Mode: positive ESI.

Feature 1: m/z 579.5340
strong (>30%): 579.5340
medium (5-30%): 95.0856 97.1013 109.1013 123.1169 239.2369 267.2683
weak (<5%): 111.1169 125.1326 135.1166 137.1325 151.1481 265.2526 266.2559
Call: Tentative composition C37H71O4+. Observed at 4300 s.
Annotated peaks: 95.0856 C7H11+; 97.1013 C7H13+; 109.1013 C8H13+; 111.1169 C8H15+; 123.1169 C9H15+; 125.1326 C9H17+; 135.1166 C10H15+; 137.1325 C10H17+; 151.1481 C11H19+; 239.2369 C16H31O+; 265.2526 C18H33O+; 267.2683 C18H35O+; 579.5340 C37H71O4+ (precursor)

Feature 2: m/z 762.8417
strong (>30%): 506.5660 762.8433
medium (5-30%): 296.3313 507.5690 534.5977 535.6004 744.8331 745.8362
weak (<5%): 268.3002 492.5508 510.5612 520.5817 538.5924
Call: Tentatively hexadecyl-hydroxy-dioctadecylazanium, CCCCCCCCCCCCCCCCCC[N+](O)(CCCCCCCCCCCCCCCC)CCCCCCCCCCCCCCCCCC or a related isomer (C52H108NO, [M]+). Observed at 4303 s.
Annotated peaks: 268.3002 C18H38N+; 296.3313 C20H42N+; 492.5508 C34H70N+; 506.5660 C35H72N+; 510.5612 C34H72NO+; 520.5817 C36H74N+; 534.5977 C37H76N+; 538.5924 C36H76NO+; 744.8331 C52H106N+ loss of H2O; 762.8433 C52H108NO+ (precursor)
Ranked candidates for C52H108NO [M]+: 68% hexadecyl-hydroxy-dioctadecylazanium, CCCCCCCCCCCCCCCCCC[N+](O)(CCCCCCCCCCCCCCCC)CCCCCCCCCCCCCCCCCC; 32% not listed

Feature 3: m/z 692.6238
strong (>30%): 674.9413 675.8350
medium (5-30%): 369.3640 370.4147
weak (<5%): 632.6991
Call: Tentative composition C43H82NO5+. A better scan would help confirm this. Observed at 4304 s.

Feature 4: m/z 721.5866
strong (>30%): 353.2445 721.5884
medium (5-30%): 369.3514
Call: A weak lead: CE 22:5, C49H78O2, [M+Na]+. Observed at 4306 s.

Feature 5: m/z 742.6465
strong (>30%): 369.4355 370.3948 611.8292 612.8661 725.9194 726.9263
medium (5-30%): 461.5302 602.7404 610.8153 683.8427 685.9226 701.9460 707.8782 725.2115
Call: Tentative composition C51H84NO2+. A better scan would help confirm this. Some main peaks are unassigned, so the spectrum may be mixed. Observed at 4307 s.

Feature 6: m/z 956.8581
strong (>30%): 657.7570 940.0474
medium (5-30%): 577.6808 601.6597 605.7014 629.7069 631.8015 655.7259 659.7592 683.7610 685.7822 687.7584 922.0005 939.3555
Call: Tentative composition C61H114NO6+. A better scan would help confirm this. Observed at 4308 s.

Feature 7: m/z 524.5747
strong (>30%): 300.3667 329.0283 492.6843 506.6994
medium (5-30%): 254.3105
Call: Ion formula C35H74NO+; adduct and structure open. A better scan would help confirm this. Observed at 4309 s.

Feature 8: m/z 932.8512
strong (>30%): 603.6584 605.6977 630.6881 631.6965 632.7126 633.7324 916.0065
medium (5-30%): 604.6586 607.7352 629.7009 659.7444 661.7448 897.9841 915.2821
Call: Tentative composition C59H114NO6+. A better scan would help confirm this. Observed at 4310 s.
Annotated peaks: 605.6977 C43H89+; 629.7009 C45H89+; 630.6881 C44H88N+; 632.7126 C44H90N+; 633.7324 C45H93+; 659.7444 C47H95+

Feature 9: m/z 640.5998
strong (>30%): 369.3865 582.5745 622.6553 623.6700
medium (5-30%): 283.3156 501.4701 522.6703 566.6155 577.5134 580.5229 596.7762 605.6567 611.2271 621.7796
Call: Tentative composition C43H78NO2+. A better scan would help confirm this. Observed at 4313 s.

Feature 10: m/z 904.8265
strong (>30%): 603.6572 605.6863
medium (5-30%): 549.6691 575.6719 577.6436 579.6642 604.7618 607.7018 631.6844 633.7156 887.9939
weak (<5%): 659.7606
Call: Tentative composition C57H110NO6+. A better scan would help confirm this. Observed at 4313 s.

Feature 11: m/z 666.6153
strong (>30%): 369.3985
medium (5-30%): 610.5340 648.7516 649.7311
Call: Tentative composition C45H80NO2+. Class: Steroids and steroid derivatives. A better scan would help confirm this. Observed at 4314 s.

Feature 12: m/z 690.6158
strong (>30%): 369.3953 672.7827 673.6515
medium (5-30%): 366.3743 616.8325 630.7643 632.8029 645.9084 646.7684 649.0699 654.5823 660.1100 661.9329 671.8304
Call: Tentative composition C47H80NO2+. A better scan would help confirm this. Observed at 4316 s.

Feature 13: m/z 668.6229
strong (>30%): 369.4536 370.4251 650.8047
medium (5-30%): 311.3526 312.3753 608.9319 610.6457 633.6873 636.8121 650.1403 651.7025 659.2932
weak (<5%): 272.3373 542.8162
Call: Tentative composition C41H82NO5+. A better scan would help confirm this. Observed at 4320 s.

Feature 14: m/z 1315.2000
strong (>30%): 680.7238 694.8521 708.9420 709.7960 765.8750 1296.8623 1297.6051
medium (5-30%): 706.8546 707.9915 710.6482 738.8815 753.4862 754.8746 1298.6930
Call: Ion formula C90H156NO4+; adduct and structure open. Another ion of the same compound would help confirm this. Some main peaks are unassigned, so the spectrum may be mixed. Observed at 4322 s.

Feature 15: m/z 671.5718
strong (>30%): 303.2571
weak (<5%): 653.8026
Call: Ion formula C45H76NaO2+; adduct and structure open. A better scan would help confirm this. Some main peaks are unassigned, so the spectrum may be mixed. Observed at 4323 s.

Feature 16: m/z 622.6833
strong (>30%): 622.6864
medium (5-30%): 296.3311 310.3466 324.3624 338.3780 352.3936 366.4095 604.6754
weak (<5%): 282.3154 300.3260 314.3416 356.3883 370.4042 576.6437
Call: C42H88NO+; most likely C42H87NO as [M+H]+. No structure assigned. Observed at 4325 s.
Annotated peaks: 282.3154 C19H40N+; 296.3311 C20H42N+; 300.3260 C19H42NO+; 310.3466 C21H44N+; 314.3416 C20H44NO+; 324.3624 C22H46N+; 338.3780 C23H48N+; 352.3936 C24H50N+; 356.3883 C23H50NO+; 366.4095 C25H52N+; 370.4042 C24H52NO+; 576.6437 C40H82N+ loss of C2H6O; 604.6754 C42H86N+ loss of H2O; 622.6864 C42H88NO+ (precursor)

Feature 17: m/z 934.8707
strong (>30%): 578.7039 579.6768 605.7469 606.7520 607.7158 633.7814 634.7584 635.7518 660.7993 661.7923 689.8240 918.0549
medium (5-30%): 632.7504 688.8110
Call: Tentative composition C59H114NO6+. The selected precursor is its M+2 isotope peak. Observed at 4333 s.

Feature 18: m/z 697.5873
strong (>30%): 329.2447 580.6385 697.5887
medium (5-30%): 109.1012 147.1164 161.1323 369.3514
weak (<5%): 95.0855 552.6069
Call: C47H78NaO2+; most likely C47H78O2 as [M+Na]+. No structure assigned. Observed at 4337 s.
Annotated peaks: 95.0855 C7H11+; 109.1012 C8H13+; 147.1164 C11H15+; 161.1323 C12H17+; 697.5887 C47H78NaO2+ (precursor)

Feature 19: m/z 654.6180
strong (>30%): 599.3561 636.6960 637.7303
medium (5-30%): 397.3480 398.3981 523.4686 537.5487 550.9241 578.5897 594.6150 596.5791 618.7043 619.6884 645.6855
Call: Tentative composition C44H80NO2+. A better scan would help confirm this. Observed at 4340 s.

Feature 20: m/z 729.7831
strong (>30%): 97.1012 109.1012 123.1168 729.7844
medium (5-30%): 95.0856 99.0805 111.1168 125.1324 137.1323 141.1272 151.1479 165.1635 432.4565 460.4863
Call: Low-mass fragments fit 125.1324 C9H17+, 111.1168 C8H15+, 97.1012 C7H13+. Ranked ion formulas (unconfirmed): C51H101O+ 0.45. Observed at 4346 s.

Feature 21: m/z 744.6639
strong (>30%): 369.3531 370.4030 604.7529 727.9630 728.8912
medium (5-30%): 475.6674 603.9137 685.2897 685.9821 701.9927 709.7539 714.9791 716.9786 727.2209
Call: Tentative composition C51H86NO2+. Observed at 4348 s.

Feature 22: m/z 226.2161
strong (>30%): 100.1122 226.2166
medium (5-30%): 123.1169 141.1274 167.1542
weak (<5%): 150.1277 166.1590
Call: Low-mass fragments fit 100.1122 C6H14N+. Ranked ion formulas (unconfirmed): C14H28NO+ 0.14. Observed at 4351 s.

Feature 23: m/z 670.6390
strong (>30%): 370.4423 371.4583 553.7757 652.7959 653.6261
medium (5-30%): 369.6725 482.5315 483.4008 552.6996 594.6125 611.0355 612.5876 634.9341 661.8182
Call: Likely inorganic or metal-containing ion. A better scan would help confirm this. Observed at 4360 s.

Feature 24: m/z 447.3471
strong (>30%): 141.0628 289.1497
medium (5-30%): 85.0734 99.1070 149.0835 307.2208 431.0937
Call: Tentative composition C28H47O4+. A better scan would help confirm this. Some main peaks are unassigned, so the spectrum may be mixed. Observed at 4364 s.

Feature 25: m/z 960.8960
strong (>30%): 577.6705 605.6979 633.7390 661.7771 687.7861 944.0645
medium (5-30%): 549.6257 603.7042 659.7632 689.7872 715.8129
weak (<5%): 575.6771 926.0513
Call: Tentative composition C61H118NO6+. A better scan would help confirm this. Observed at 4367 s.

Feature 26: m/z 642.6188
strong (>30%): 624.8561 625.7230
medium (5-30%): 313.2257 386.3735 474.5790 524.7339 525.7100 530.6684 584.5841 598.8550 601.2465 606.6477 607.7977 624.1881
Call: Tentative composition C43H80NO2+. A better scan would help confirm this. Observed at 4368 s.

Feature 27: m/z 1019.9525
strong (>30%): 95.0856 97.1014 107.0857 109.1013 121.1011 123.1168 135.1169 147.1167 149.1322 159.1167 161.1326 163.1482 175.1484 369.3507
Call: Low-mass fragments fit 97.1014 C7H13+. Observed at 4369 s.

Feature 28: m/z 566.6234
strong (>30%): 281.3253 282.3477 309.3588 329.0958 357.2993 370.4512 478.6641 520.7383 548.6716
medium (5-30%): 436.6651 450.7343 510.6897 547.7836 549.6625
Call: Ion formula C38H80NO+; adduct and structure open. A better scan would help confirm this. Observed at 4372 s.

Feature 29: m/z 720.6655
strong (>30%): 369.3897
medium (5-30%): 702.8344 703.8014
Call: Tentative composition C49H86NO2+. A better scan would help confirm this. Some main peaks are unassigned, so the spectrum may be mixed. Observed at 4376 s.

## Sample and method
Organism or sample type: Homo sapiens
Mass spectrometer: LTQ Orbitrap Velos
Sample metadata: method: lipidomics LC-MS/MS, HSST3 column, positive mode; treatment: mock infection (control); material: primary lung fibroblasts; time: 48 h
Study: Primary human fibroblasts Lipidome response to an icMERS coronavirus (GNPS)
